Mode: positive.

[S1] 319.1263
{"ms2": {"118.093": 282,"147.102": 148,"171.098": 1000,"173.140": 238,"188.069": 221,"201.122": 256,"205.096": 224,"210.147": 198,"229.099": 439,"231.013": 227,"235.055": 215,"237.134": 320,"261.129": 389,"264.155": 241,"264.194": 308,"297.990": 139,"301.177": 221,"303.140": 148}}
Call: Ion formula probably C19H20NaO3+. Another ion of the same compound would help confirm this. Retention time: 2.2 min.

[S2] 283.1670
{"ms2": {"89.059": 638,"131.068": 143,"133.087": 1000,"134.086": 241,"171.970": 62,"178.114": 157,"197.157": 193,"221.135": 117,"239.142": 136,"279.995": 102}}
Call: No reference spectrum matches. Tentative formulas, best first: C12H28O5P+, score 0.14. Small ions: 89.059 C4H9O2+. Retention time: 2.2 min.

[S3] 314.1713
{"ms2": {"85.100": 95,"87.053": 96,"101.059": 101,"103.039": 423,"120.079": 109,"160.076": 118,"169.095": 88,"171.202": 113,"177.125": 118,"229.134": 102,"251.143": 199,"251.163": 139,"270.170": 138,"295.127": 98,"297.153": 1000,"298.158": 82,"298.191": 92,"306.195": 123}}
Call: Ion formula probably C19H24NO3+. This scan alone may not settle the call. Retention time: 2.2 min.

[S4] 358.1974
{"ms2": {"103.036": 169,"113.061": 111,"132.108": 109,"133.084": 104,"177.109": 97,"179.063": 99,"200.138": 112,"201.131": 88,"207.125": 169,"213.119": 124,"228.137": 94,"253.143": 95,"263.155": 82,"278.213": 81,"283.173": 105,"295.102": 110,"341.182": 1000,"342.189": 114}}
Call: Ion formula probably C21H28NO4+. This scan alone may not settle the call. Some main peaks are unassigned, so the spectrum may be mixed. Retention time: 2.2 min.

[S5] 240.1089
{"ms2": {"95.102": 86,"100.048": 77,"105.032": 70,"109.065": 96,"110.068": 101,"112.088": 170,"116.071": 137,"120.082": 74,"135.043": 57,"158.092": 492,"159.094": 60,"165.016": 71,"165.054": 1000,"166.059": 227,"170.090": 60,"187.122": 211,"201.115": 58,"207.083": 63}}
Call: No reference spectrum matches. Formula: undetermined. Small ions: 116.071 C5H10NO2+. Retention time: 2.2 min.

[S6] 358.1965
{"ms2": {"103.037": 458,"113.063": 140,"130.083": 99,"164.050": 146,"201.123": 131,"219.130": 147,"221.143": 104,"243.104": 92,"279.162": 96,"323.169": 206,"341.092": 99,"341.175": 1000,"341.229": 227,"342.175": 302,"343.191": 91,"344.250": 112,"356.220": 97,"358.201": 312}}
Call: Ion formula probably C21H28NO4+. This scan alone may not settle the call. Retention time: 2.3 min.
Fragment ions: 103.037: C4H7O3+; 341.175: C21H25O4+ (NH3 lost); 358.201: C21H28NO4+ (precursor)

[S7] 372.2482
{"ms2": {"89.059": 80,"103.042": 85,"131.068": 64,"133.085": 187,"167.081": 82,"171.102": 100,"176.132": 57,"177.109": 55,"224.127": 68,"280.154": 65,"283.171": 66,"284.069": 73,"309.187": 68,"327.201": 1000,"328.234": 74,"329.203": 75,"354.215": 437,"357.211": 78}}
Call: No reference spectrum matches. Tentative formulas, best first: C18H34N3O5+, score 0.10. Small ions: 89.059 C4H9O2+. Retention time: 2.3 min.

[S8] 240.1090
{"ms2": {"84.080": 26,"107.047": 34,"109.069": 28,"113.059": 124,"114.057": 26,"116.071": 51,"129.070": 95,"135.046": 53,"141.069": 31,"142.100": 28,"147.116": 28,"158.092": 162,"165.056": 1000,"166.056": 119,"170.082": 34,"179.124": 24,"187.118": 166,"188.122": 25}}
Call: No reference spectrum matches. Formula: undetermined. Small ions: 116.071 C5H10NO2+. Retention time: 2.3 min.

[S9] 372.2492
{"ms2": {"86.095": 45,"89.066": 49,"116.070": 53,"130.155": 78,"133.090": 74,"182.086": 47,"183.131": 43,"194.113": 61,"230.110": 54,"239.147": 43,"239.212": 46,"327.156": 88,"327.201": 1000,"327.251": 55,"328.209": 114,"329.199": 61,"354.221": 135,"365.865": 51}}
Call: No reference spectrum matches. Tentative formulas, best first: C18H34N3O5+, score 0.09. Small ions: 116.070 C5H10NO2+. Retention time: 2.3 min.

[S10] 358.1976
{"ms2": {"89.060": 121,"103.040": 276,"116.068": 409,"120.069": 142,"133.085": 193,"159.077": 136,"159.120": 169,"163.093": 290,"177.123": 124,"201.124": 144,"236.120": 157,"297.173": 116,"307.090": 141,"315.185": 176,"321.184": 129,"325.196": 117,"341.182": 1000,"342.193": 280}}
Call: Ion formula probably C21H28NO4+. This scan alone may not settle the call. Some main peaks are unassigned, so the spectrum may be mixed. Retention time: 2.3 min.

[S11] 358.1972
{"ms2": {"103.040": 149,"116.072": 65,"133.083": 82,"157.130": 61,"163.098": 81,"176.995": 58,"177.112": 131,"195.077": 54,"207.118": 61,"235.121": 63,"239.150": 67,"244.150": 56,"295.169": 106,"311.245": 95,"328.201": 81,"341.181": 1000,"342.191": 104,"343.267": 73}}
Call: Ion formula probably C21H28NO4+. This scan alone may not settle the call. Some main peaks are unassigned, so the spectrum may be mixed. Retention time: 2.3 min.

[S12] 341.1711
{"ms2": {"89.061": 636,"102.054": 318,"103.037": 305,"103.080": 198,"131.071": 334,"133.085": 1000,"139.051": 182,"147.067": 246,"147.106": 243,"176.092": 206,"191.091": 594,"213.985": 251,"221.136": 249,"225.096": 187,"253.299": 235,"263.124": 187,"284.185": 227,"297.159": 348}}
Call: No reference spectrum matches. Tentative formulas, best first: C16H25N2O6+, score 0.12. Mass differences fit C6H6 to 263.124. Small ions: 103.037 C4H7O3+, 102.054 C4H8NO2+, 89.061 C4H9O2+. Retention time: 2.4 min.

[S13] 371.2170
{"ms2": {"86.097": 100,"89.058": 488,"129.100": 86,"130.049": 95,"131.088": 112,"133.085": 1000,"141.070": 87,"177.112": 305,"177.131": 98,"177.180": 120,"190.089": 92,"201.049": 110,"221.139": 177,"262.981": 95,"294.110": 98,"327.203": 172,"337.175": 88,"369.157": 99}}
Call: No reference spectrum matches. Formula: undetermined. Small ions: 89.058 C4H9O2+, 86.097 C5H12N+. Retention time: 2.4 min.

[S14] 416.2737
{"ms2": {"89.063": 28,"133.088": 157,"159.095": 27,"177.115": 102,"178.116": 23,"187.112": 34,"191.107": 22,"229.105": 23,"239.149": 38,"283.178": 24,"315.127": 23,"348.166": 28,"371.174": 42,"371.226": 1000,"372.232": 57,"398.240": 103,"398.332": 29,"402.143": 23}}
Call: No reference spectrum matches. Tentative formulas, best first: C24H38N3OS+, score 0.09. Retention time: 2.5 min.

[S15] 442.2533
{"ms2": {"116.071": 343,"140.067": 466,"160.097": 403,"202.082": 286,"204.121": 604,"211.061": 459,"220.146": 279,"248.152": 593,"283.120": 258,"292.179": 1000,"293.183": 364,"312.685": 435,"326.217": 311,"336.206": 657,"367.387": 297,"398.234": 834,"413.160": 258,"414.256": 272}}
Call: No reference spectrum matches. Formula: undetermined. Mass differences fit CO to 414.256. Small ions: 116.071 C5H10NO2+. Retention time: 2.5 min.

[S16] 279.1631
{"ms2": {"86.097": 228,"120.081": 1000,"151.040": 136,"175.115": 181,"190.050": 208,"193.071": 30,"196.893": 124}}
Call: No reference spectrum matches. Tentative formulas, best first: C14H23N4S+, score 0.41. Small ions: 86.097 C5H12N+. Retention time: 2.5 min.

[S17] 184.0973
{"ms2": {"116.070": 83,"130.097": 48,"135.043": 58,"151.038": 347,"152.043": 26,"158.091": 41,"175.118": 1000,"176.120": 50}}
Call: Ion formula probably C9H14NO3+. This scan alone may not settle the call. Some main peaks are unassigned, so the spectrum may be mixed. Retention time: 2.5 min.

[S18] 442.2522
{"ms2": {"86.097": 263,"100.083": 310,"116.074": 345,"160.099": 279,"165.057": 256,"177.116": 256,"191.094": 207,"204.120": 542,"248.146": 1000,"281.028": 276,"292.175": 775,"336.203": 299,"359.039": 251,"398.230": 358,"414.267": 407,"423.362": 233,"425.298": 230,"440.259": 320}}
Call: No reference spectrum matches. Formula: undetermined. Small ions: 86.097 C5H12N+. Retention time: 2.5 min.

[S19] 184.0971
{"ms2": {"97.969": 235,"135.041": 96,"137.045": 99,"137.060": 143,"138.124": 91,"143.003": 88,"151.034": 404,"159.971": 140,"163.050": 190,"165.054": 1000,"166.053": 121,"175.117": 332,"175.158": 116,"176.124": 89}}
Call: Ion formula probably C9H14NO3+. Some main peaks are unassigned, so the spectrum may be mixed. Retention time: 2.6 min.

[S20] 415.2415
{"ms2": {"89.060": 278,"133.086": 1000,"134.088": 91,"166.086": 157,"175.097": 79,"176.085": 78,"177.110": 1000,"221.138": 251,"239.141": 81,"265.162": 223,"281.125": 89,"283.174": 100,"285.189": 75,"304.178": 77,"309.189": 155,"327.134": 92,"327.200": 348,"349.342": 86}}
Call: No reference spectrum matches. Tentative formulas, best first: C20H35N2O7+, score 0.08. Small ions: 89.060 C4H9O2+. Retention time: 2.6 min.

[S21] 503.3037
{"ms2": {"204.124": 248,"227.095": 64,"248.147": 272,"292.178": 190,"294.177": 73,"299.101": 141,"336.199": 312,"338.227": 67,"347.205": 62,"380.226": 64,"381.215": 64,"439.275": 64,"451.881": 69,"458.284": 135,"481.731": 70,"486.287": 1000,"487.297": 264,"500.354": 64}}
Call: Ion formula probably C22H47O12+. This scan alone may not settle the call. Some main peaks are unassigned, so the spectrum may be mixed. Retention time: 2.6 min.

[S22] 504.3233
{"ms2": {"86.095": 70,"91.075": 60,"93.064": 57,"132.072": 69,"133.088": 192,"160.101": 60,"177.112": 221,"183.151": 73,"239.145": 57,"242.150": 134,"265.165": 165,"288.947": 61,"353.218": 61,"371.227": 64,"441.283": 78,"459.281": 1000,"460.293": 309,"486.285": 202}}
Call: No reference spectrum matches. Formula: undetermined. Small ions: 91.075 C4H11O2+, 86.095 C5H12N+. Retention time: 2.7 min.

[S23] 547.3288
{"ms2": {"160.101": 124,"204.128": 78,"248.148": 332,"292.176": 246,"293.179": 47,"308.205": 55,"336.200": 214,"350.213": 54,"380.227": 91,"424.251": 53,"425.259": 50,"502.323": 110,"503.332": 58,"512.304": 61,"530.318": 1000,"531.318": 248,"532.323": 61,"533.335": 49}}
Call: Ion formula probably C24H51O13+. This scan alone may not settle the call. Some main peaks are unassigned, so the spectrum may be mixed. Retention time: 2.7 min.

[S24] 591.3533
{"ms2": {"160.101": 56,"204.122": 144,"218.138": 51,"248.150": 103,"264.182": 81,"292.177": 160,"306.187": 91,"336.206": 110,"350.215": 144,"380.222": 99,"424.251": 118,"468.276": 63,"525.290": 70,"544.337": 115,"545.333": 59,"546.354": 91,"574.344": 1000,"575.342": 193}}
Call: Ion formula probably C26H55O14+. This scan alone may not settle the call. Some main peaks are unassigned, so the spectrum may be mixed. Retention time: 2.8 min.

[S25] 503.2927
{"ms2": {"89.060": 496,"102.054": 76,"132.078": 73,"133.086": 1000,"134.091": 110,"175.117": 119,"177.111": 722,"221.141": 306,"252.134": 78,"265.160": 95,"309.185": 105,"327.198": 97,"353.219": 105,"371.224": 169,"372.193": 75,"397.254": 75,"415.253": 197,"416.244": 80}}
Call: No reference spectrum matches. Formula: undetermined. Small ions: 102.054 C4H8NO2+, 89.060 C4H9O2+. Retention time: 2.8 min.

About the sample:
Organism or sample type: Homo sapiens
Mass spectrometer: maXis
Preparation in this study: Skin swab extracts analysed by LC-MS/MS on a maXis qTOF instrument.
Material: skin swab extract
Project: skin swabs
Keywords: skin swabs, lesions
MassIVE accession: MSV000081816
